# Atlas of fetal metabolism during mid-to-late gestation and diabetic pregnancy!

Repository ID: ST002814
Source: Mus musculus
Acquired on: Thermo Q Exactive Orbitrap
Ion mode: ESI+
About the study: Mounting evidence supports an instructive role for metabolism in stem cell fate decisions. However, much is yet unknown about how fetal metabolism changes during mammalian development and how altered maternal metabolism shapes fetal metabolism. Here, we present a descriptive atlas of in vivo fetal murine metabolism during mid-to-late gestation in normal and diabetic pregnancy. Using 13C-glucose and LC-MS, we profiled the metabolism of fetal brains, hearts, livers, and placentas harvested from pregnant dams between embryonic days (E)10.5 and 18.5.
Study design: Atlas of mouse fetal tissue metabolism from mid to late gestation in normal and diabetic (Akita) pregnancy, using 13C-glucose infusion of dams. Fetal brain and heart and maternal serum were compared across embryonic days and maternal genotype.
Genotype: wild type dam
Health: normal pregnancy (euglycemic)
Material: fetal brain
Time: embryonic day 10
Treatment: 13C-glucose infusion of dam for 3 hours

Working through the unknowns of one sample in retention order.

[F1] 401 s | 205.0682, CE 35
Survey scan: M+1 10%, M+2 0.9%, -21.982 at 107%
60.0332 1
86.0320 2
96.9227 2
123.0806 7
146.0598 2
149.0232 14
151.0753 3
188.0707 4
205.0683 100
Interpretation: The ion is C6H14NaO6+. This ion alone may not settle the call.

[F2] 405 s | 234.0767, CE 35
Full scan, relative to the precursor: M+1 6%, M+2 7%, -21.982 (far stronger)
52.9275 6
57.9990 6
103.0877 7
105.0072 6
112.0735 13 C4H11NNaO+
144.9930 100 C3H6NaO3S+
155.0702 17
171.0652 10
173.0810 16
217.1079 15
234.0771 27 C7H17NNaO4S+ (precursor)
Interpretation: C7H17NNaO4S+; most likely C7H17NO4S as [M+Na]+. No structure assigned. Likely class: Organic sulfonic acids and derivatives. This scan alone may not settle the call. (p = 0.92).
Ranked candidates for C7H17NO4S [M+Na]+: 0.48 C[N+](C)(CCO)CCCS(=O)(=O)[O-]; 0.52 none of these

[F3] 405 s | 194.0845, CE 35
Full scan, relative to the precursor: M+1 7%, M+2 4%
58.0658 2
71.0736 3
72.0815 50 C4H10N+
87.0446 8 C4H7O2+
123.0112 28 C3H7O3S+
135.0444 8
141.0216 4
147.0804 14
148.1121 2
176.9614 2
194.0846 100 C7H16NO3S+ (precursor)
Interpretation: Tentative composition C7H16NO3S+. (p = 0.77)

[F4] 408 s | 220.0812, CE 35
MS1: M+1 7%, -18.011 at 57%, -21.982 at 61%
93.0855 37
138.0553 100 C7H8NO2+
144.0663 59 C6H10NO3+
152.0929 30
Interpretation: Tentative composition C8H14NO6+. (p = 0.64).
Ranked candidates for C8H15NO7 [M+H-H2O]+: 0.12 O=C(CO)NC1C(O)OC(CO)C(O)C1O; 0.88 none of these

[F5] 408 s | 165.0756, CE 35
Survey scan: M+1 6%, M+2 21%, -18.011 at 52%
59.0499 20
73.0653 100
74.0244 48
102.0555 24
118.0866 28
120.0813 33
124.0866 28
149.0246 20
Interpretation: Small ions: 102.0555 C4H8NO2+, 73.0653 C4H9O+, 59.0499 C3H7O+.

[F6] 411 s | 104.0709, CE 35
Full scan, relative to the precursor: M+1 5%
57.0343 16 C3H5O+
58.0659 83 C3H8N+
82.0752 5
86.0605 100 C4H8NO+
94.8648 6
104.0709 91 C4H10NO2+ (precursor)
Interpretation: Tentatively 3-aminoisobutanoic acid, CC(CN)C(=O)O (C4H9NO2, [M+H]+). (p = 0.69).
Ranked candidates for C4H9NO2 [M+H]+: 0.69 3-aminoisobutanoic acid, CC(CN)C(=O)O; 0.31 none of these

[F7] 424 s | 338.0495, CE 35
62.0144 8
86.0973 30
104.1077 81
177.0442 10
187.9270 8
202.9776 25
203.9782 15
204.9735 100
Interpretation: Small ions: 104.1077 C5H14NO+, 86.0973 C5H12N+.

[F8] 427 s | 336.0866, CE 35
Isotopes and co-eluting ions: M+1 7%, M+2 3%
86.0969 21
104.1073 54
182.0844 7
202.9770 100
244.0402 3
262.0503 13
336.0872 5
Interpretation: Ranked ion formulas (unconfirmed): C14H19NNaO5S+ (score 0.21, explains 92%). Small ions: 104.1073 C5H14NO+, 86.0969 C5H12N+.

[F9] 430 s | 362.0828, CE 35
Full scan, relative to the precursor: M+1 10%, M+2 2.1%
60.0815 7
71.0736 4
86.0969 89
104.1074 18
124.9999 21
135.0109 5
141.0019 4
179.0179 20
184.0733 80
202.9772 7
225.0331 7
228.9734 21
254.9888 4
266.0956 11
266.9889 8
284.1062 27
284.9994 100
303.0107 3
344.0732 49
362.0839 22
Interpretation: Mass differences fit H2O to 344.0732. Small ions: 104.1074 C5H14NO+, 86.0969 C5H12N+, 60.0815 C3H10N+.

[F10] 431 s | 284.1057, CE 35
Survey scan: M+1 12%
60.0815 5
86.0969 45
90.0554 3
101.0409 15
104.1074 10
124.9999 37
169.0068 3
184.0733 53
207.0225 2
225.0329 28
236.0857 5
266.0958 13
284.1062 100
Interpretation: Mass differences fit H2O to 266.0958, C3H9N to 225.0329. Small ions: 104.1074 C5H14NO+, 90.0554 C3H8NO2+, 86.0969 C5H12N+, 60.0815 C3H10N+.

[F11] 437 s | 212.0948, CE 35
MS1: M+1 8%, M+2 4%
58.0661 1 C3H8N+
72.0815 2 C4H10N+
90.0919 7 C4H12NO+
123.0112 6 C3H7O3S+
168.0688 3 C5H14NO3S+
212.0950 100 C7H18NO4S+ (precursor)
Interpretation: The ion is C7H18NO4S+. Likely class: Organic sulfonic acids and derivatives. (p = 1.00).
Ranked candidates for C7H17NO4S [M+H]+: 0.30 C[N+](C)(CCO)CCCS(=O)(=O)[O-]; 0.70 none of these

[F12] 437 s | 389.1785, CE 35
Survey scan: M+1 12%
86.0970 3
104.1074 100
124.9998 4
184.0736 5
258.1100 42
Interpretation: Ranked ion formulas (unconfirmed): C17H26N4NaO5+ (score 0.10, explains 90%). Small ions: 104.1074 C5H14NO+.

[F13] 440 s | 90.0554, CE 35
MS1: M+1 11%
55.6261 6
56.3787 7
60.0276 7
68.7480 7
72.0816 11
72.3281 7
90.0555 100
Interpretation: The ion is C3H8NO2+. May be an in-source fragment.

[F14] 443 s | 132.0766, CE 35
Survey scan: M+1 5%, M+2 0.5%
90.0555 100 C3H8NO2+
114.0664 3
132.0768 94 C4H10N3O2+ (precursor)
Interpretation: [M+H]+ of C4H9N3O2, probably Creatine, CN(CC(=O)O)C(=N)N. Likely class: Carboxylic acids and derivatives. (p = 0.85).
Ranked candidates for C4H9N3O2 [M+H]+: 0.85 Creatine, CN(CC(=O)O)C(=N)N; 0.15 none of these

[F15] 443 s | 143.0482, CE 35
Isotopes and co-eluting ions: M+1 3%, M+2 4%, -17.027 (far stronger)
108.0117 9 C2H6NO2S+
126.0220 100 C2H8NO3S+
Interpretation: [M+NH4]+ of C2H7NO3S, probably Taurine, NCCS(=O)(=O)O. (p = 0.78).
Ranked candidates for C2H7NO3S [M+NH4]+: 0.78 Taurine, NCCS(=O)(=O)O; 0.22 none of these

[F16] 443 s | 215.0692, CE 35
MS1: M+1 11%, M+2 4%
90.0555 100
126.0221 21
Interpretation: Ranked ion formulas (unconfirmed): C5H15N2O5S+ (score 0.20, explains 86%). Small ions: 90.0555 C3H8NO2+.
